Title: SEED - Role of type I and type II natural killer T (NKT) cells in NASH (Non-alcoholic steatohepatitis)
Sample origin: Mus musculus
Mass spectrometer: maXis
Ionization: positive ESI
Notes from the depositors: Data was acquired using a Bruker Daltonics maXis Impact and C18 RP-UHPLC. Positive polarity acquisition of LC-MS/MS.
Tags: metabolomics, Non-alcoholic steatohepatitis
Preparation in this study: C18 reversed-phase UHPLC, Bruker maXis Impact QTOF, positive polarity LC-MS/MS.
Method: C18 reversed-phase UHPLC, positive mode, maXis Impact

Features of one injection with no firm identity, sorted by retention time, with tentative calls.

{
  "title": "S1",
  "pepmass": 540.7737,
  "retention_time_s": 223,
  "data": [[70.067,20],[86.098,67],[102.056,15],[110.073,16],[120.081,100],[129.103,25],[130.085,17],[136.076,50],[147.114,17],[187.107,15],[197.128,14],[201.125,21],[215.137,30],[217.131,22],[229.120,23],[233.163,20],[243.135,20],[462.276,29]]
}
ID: Low-mass fragments fit 129.103 C6H13N2O+.

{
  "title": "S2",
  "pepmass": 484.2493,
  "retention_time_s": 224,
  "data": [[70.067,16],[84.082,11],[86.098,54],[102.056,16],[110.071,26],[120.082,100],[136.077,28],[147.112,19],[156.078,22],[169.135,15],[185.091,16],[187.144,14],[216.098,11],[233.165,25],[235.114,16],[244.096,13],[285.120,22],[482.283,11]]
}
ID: Low-mass fragments fit 169.135 C9H17N2O+, 110.071 C5H8N3+. Commonly read as 110.071 (histidine immonium), though other structures fit.

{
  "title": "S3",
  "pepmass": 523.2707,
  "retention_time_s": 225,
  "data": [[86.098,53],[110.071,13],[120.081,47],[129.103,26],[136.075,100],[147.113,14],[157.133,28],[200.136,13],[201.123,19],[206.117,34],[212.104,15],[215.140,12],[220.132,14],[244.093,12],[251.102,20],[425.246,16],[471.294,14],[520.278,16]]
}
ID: Low-mass fragments fit 147.113 C6H15N2O2+, 129.103 C6H13N2O+, 110.071 C5H8N3+.

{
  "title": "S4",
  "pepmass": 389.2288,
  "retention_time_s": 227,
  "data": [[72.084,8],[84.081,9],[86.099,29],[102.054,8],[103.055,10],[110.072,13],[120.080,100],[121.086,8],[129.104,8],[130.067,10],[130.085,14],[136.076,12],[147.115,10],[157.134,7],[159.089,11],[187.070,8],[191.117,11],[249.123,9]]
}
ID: Best ion formula, uncertain: C18H33N2O7+. The call may need more than this one scan.
Peak formulas, by exact mass: 84.081 C5H10N+; 103.055 C8H7+; 130.085 C6H12NO2+; 136.076 C8H10NO+; 157.134 C8H17N2O+; 191.117 C11H15N2O+ (C7H18O6 lost)

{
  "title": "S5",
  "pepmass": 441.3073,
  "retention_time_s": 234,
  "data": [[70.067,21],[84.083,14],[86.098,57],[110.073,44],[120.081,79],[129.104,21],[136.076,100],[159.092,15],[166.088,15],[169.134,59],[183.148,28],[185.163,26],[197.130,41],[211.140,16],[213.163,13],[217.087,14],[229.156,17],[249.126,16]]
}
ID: Best ion formula, uncertain: C22H41N4O5+.
Peak formulas, by exact mass: 136.076 C8H10NO+; 159.092 C10H11N2+; 169.134 C9H17N2O+; 197.130 C10H17N2O2+; 211.140 C6H19N4O4+; 213.163 C16H21+; 217.087 C13H13O3+; 229.156 C11H21N2O3+

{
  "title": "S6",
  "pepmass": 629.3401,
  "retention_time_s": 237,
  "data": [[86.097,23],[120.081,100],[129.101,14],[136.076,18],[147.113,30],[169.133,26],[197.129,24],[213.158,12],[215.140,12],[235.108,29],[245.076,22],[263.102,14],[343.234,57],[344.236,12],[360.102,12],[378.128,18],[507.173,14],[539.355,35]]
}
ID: Low-mass fragments fit 147.113 C6H15N2O2+, 136.076 C8H10NO+. Commonly read as 136.076 (tyrosine immonium), though other structures fit.

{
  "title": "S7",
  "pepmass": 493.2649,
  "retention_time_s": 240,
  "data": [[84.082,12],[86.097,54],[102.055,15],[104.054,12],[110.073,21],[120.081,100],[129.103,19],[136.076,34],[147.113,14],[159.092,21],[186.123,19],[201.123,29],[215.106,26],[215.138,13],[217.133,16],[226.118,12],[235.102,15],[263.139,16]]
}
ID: Low-mass fragments fit 159.092 C10H11N2+, 147.113 C6H15N2O2+, 136.076 C8H10NO+, 129.103 C6H13N2O+, 102.055 C4H8NO2+, 86.097 C5H12N+. Commonly read as 159.092 (tryptophan immonium), 136.076 (tyrosine immonium), 86.097 (leucine or isoleucine immonium), though other structures fit.

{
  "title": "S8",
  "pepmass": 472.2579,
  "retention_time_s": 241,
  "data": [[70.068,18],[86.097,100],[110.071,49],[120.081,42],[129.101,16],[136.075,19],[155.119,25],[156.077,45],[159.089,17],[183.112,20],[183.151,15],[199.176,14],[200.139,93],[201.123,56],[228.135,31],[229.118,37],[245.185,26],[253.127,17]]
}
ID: Low-mass fragments fit 156.077 C6H10N3O2+, 110.071 C5H8N3+. Commonly read as 110.071 (histidine immonium), though other structures fit.

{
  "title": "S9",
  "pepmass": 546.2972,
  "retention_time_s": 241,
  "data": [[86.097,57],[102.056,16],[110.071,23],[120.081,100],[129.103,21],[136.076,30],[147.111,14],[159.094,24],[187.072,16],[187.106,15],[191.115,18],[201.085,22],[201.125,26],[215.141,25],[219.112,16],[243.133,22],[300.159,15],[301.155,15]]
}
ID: Low-mass fragments fit 136.076 C8H10NO+, 129.103 C6H13N2O+, 110.071 C5H8N3+, 86.097 C5H12N+. Commonly read as 136.076 (tyrosine immonium), 110.071 (histidine immonium), 86.097 (leucine or isoleucine immonium), though other structures fit.

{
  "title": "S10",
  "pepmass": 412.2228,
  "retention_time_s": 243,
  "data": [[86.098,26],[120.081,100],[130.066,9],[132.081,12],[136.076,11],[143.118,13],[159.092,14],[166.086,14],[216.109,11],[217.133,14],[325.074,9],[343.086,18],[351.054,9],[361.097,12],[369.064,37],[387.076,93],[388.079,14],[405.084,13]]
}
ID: Low-mass fragments fit 159.092 C10H11N2+, 143.118 C7H15N2O+, 136.076 C8H10NO+, 132.081 C9H10N+, 130.066 C9H8N+.

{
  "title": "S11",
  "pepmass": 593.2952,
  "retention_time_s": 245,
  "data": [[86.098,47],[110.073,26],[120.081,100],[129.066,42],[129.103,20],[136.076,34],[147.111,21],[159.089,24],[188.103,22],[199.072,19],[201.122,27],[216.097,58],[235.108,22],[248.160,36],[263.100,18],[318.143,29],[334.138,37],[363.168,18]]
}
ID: Low-mass fragments fit 136.076 C8H10NO+, 129.103 C6H13N2O+, 129.066 C5H9N2O2+. Commonly read as 136.076 (tyrosine immonium), though other structures fit.

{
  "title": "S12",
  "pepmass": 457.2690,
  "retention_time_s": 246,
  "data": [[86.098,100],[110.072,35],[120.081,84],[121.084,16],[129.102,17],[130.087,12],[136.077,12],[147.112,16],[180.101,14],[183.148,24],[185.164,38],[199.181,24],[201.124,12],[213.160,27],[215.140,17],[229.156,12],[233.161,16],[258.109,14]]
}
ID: Low-mass fragments fit 147.112 C6H15N2O2+, 130.087 C6H12NO2+.

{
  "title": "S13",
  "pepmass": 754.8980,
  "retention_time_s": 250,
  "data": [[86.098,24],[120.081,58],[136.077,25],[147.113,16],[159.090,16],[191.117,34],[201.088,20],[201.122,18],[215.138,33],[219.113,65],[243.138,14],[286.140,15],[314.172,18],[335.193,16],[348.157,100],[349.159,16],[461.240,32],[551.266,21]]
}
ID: Low-mass fragments fit 147.113 C6H15N2O2+.

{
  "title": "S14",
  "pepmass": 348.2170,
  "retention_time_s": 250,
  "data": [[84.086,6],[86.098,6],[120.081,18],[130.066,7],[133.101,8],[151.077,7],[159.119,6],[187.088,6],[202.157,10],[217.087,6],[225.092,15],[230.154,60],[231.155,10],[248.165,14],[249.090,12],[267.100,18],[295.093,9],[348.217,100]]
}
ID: Ion C20H30NO4+, likely [M+H]+ of C20H29NO4; structure open.
Peak formulas, by exact mass: 130.066 C9H8N+; 133.101 C10H13+; 217.087 C13H13O3+ (C7H17NO lost); 230.154 C15H20NO+ (C5H10O3 lost); 248.165 C15H22NO2+ (C5H8O2 lost); 348.217 precursor

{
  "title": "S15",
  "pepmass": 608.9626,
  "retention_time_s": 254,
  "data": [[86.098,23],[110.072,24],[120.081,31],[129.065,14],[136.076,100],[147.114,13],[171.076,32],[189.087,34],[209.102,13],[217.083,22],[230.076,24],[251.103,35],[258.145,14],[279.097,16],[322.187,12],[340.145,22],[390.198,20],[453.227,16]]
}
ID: Low-mass fragments fit 171.076 C7H11N2O3+, 136.076 C8H10NO+, 129.065 C5H9N2O2+, 110.072 C5H8N3+. Commonly read as 136.076 (tyrosine immonium), 110.072 (histidine immonium), though other structures fit.

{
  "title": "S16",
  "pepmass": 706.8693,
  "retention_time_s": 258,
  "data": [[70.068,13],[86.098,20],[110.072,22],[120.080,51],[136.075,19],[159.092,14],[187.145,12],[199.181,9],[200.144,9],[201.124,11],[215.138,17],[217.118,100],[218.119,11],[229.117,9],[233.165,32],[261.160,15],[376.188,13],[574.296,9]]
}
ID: Low-mass fragments fit 159.092 C10H11N2+.

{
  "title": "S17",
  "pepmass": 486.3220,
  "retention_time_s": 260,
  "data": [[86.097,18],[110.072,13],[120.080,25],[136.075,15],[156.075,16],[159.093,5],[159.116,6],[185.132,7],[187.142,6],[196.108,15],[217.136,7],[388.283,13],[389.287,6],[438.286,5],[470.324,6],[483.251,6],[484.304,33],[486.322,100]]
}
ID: Best ion formula, uncertain: C29H44NO5+.

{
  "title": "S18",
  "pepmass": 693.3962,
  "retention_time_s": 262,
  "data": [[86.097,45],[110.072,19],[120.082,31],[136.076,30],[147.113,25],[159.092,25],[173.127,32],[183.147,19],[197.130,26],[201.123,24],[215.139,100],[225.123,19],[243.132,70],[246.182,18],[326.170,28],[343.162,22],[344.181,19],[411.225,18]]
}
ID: Low-mass fragments fit 159.092 C10H11N2+, 147.113 C6H15N2O2+, 136.076 C8H10NO+, 86.097 C5H12N+. Commonly read as 159.092 (tryptophan immonium), 136.076 (tyrosine immonium), 86.097 (leucine or isoleucine immonium), though other structures fit.

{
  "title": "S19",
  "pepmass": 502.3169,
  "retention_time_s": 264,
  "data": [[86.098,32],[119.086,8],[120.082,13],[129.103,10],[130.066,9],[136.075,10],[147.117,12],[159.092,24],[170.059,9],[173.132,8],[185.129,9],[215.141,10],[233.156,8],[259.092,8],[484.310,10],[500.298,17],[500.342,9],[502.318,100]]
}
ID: Low-mass fragments fit 173.132 C13H17+, 159.092 C10H11N2+, 147.117 C11H15+, 130.066 C9H8N+, 119.086 C9H11+. Commonly read as 159.092 (tryptophan immonium), 130.066 (indole methylene), though other structures fit.

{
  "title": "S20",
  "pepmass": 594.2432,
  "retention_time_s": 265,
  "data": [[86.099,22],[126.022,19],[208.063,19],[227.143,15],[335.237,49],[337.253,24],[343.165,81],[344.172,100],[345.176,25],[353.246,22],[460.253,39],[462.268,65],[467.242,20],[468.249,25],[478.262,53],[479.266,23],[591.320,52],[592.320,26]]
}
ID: No annotation.

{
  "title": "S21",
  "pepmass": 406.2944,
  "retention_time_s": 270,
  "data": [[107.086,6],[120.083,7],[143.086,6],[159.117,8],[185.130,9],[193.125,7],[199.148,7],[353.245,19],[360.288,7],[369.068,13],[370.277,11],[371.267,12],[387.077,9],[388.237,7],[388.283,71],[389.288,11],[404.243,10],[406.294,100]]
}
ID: Best ion formula, uncertain: C24H40NO4+.

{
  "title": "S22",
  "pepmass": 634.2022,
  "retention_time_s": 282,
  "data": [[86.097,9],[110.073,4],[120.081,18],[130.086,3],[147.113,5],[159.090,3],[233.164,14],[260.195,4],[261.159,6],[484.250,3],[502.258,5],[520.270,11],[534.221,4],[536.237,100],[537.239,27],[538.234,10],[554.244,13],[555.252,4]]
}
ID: Low-mass fragments fit 147.113 C6H15N2O2+.

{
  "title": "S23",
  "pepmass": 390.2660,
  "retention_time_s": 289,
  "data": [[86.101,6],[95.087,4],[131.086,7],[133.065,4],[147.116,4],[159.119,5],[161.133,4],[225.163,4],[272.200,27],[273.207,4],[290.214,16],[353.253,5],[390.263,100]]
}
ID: Tentative formulas, best first: C20H40NO4S+ (58% of fragment height). Low-mass fragments fit 161.133 C12H17+, 131.086 C10H11+.

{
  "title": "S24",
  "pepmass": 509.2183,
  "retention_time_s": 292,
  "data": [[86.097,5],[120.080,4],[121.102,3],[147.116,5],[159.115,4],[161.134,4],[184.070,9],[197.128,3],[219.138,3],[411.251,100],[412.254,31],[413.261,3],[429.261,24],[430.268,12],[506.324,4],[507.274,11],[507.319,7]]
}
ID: Best ion formula, uncertain: C24H38NaO8S+. The call may need more than this one scan.
Ranked candidates for C24H38O8S [M+Na]+: CC(CCC(=O)O)C1CCC2C3C(O)CC4CC(OS(=O)(=O)O)CCC4(C)C3CC(=O)C12C (in silico), p=0.07; CC(CCC(=O)O)C1CCC2C3C(OS(=O)(=O)O)CC4CC(=O)CCC4(C)C3CC(O)C12C, p=0.07; none of these, p=0.86
Peak formulas, by exact mass: 147.116 C11H15+; 411.251 C24H36NaO4+ (H2O4S lost); 429.261 C24H38NaO5+ (SO3 lost)

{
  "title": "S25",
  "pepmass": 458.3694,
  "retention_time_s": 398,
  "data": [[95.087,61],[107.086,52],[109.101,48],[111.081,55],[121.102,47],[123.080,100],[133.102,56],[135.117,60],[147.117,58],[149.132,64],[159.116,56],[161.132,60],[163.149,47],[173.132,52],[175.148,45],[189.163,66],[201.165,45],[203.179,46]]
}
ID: Low-mass fragments fit 163.149 C12H19+, 161.132 C12H17+, 159.116 C12H15+, 147.117 C11H15+, 135.117 C10H15+, 133.102 C10H13+, 123.080 C8H11O+, 121.102 C9H13+, 111.081 C7H11O+, 109.101 C8H13+, 107.086 C8H11+.
